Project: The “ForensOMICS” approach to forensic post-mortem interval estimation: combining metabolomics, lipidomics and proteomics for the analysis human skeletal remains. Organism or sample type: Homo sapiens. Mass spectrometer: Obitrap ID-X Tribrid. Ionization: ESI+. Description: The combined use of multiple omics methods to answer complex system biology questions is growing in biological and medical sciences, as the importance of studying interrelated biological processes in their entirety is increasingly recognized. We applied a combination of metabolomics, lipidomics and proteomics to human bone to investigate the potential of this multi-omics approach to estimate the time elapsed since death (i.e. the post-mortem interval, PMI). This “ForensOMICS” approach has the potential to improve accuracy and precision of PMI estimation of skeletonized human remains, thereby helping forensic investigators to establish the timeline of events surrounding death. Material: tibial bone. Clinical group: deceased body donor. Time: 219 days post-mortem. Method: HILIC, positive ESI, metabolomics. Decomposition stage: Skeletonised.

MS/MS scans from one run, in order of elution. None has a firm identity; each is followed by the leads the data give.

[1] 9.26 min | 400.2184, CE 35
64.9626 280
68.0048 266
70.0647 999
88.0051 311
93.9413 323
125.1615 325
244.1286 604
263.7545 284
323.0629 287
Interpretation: Ion C17H30N5O6+, likely [M+H]+ of C17H29N5O6; structure open. This scan alone may not settle the call. Confidence 0.93.
Assigned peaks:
244.1286: C10H18N3O4+
70.0647: C4H8N+
Chance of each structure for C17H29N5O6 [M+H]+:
CC(NC(=O)C1CCCN1C(=O)CNC(=O)C(N)C(C)C)C(=O)NCC(=O)O (in silico) 0.18
none of these 0.82

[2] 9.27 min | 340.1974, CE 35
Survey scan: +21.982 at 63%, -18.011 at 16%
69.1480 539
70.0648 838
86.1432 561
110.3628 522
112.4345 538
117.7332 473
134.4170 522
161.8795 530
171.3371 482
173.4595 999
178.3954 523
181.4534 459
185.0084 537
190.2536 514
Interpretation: Ion formula C15H26N5O4+; adduct and structure open. This scan alone may not settle the call. Much of the strong signal is not assigned to this ion.

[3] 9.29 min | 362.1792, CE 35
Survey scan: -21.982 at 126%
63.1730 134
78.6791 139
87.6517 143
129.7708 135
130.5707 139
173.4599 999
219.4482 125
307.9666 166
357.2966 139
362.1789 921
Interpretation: Ion formula probably C15H25N5NaO4+. This scan alone may not settle the call. Much of the strong signal is not assigned to this ion.

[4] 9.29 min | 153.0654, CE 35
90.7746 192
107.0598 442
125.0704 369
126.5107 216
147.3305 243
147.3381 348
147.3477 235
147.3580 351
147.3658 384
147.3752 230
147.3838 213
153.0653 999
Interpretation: Ion formula C7H9N2O2+; adduct and structure open. Another ion of the same compound would help confirm this. Much of the strong signal is not assigned to this ion. The spectrum may be mixed.

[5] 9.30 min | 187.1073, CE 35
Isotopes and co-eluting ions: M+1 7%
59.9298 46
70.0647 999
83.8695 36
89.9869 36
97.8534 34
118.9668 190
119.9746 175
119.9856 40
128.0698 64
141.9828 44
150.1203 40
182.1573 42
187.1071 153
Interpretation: Ion C8H15N2O3+, likely [M+H]+ of C8H14N2O3; structure open. This scan alone may not settle the call. Confidence 0.79.
Assigned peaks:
187.1071: precursor
128.0698: C6H10NO2+
70.0647: C4H8N+
Chance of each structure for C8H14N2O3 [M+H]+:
Alanyl-proline, CC(N)C(=O)N1CCCC1C(=O)O 0.20
H-pro-ala-oh, CC(NC(=O)C1CCCN1)C(=O)O 0.06
none of these 0.74

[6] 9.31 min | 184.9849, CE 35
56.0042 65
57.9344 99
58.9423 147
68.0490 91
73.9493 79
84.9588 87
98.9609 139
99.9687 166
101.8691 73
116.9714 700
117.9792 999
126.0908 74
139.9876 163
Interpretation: Likely inorganic or metal-containing ion. Confidence 0.80.

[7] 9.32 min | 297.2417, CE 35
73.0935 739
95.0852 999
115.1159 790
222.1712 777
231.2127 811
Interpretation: Ion formula C18H33O3+; adduct and structure open. Much of the strong signal is not assigned to this ion. The spectrum may be mixed.

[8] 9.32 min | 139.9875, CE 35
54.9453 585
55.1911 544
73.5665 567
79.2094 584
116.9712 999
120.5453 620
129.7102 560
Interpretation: Likely inorganic or metal-containing ion. This scan alone may not settle the call. Confidence 0.78. The spectrum may be mixed.

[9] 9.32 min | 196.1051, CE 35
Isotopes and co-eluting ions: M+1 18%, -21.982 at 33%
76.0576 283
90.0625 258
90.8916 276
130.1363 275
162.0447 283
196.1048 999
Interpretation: Ion formula C7H15N3NaO2+; adduct and structure open. Another ion of the same compound would help confirm this. Much of the strong signal is not assigned to this ion.

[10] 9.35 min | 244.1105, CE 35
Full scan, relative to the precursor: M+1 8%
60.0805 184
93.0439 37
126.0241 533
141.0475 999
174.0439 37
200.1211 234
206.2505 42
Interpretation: Likely S-methyl-ergothioneine, CSc1ncc(CC(C(=O)[O-])[N+](C)(C)C)[nH]1 (C10H17N3O2S, [M+H]+). Confidence 0.81.
Assigned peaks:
200.1211: C9H18N3S+
141.0475: C6H9N2S+
126.0241: C5H6N2S+•
60.0805: C3H10N+ protonated trimethylamine
Chance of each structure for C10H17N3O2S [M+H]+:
S-methyl-ergothioneine, CSc1ncc(CC(C(=O)[O-])[N+](C)(C)C)[nH]1 0.81
none of these 0.19

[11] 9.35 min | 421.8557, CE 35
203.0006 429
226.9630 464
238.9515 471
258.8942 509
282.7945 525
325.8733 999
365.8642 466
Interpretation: Likely inorganic or metal-containing ion. Confidence 0.65.

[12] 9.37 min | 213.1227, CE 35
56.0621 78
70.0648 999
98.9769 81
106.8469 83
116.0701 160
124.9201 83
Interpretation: Ion C10H17N2O3+, likely [M+H]+ of C10H16N2O3; structure open. Confidence 0.76.
Assigned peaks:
116.0701: C5H10NO2+
70.0648: C4H8N+
Chance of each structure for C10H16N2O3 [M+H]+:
Pro-Pro, O=C(O)C1CCCN1C(=O)C1CCCN1 0.11
none of these 0.89

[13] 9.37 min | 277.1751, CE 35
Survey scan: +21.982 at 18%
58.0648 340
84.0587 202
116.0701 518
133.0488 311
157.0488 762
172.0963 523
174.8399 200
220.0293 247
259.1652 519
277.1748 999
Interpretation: Ion formula probably C12H25N2O5+. Another ion of the same compound would help confirm this.

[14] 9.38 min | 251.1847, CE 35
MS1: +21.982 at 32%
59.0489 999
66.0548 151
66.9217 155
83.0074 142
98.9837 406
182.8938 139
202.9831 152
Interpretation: Ion formula probably C12H27O5+. This scan alone may not settle the call. Much of the strong signal is not assigned to this ion.

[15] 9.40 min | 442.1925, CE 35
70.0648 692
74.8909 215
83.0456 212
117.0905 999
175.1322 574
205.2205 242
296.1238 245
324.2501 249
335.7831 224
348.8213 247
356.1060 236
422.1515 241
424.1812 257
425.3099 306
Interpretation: Ion C18H28N5O8+, likely [M+H]+ of C18H27N5O8; structure open. This scan alone may not settle the call. Confidence 0.71. The spectrum may be mixed.
Assigned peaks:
424.1812: C18H26N5O7+
356.1060: C14H18N3O8+
296.1238: C15H20O6+•
175.1322: C9H19O3+
117.0905: C6H13O2+
70.0648: C4H8N+

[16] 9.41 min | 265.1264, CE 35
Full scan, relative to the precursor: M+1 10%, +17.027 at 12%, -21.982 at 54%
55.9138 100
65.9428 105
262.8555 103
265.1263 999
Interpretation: Ion formula C10H18N4NaO3+; adduct and structure open. Another ion of the same compound would help confirm this.

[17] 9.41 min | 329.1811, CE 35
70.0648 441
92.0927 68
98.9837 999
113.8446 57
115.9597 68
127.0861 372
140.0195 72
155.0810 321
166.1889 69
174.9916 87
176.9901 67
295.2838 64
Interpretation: Ion C14H25N4O5+, likely [M+H]+ of C14H24N4O5; structure open. This scan alone may not settle the call. Confidence 0.93. The spectrum may be mixed.
Assigned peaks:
155.0810: C7H11N2O2+
127.0861: C6H11N2O+
70.0648: C4H8N+
Chance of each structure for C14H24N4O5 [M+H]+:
CC(C)C(NC(=O)C1CCCN1C(=O)CN)C(=O)NCC(=O)O (in silico) 0.18
none of these 0.82

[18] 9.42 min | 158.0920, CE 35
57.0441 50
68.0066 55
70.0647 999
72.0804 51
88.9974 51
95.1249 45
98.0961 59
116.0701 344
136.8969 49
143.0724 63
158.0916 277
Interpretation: Ion C6H12N3O2+, likely [M+H]+ of C6H11N3O2; structure open. Confidence 0.90.
Assigned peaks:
158.0916: precursor
116.0701: C5H10NO2+
72.0804: C4H10N+
70.0647: C4H8N+
57.0441: C2H5N2+

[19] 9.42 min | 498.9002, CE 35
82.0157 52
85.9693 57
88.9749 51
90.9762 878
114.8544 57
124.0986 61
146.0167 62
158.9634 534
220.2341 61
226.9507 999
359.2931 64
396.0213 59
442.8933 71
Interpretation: Likely salt cluster ion: C7H3O10F6Na6+. Confidence 0.96.

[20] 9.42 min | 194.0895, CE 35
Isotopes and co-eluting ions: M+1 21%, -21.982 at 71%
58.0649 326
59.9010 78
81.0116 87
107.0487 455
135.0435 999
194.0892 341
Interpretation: Ion formula probably C7H13N3NaO2+.

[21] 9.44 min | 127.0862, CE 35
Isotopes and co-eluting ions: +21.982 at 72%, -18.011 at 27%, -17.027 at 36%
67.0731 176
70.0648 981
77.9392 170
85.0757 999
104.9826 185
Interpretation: Ion C6H11N2O+, likely [M+H]+ of C6H10N2O; structure open. Confidence 0.72.
Assigned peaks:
85.0757: C4H9N2+
70.0648: C4H8N+

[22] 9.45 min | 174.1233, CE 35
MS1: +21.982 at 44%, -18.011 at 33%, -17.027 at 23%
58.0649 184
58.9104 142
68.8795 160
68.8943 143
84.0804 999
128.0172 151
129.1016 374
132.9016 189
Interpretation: Ion C7H16N3O2+, likely [M+H]+ of C7H15N3O2; structure open. Class: Carboxylic acids and derivatives. Confidence 0.70.
Assigned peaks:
129.1016: C6H13N2O+
84.0804: C5H10N+
58.0649: C3H8N+
Chance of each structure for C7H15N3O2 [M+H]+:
6-amino-2-formamidohexanamide, NCCCCC(NC=O)C(N)=O 0.14
2-amino-4-(3-aminopropylimino)butanoic acid, NCCCN=CCC(N)C(=O)O 0.04
none of these 0.82
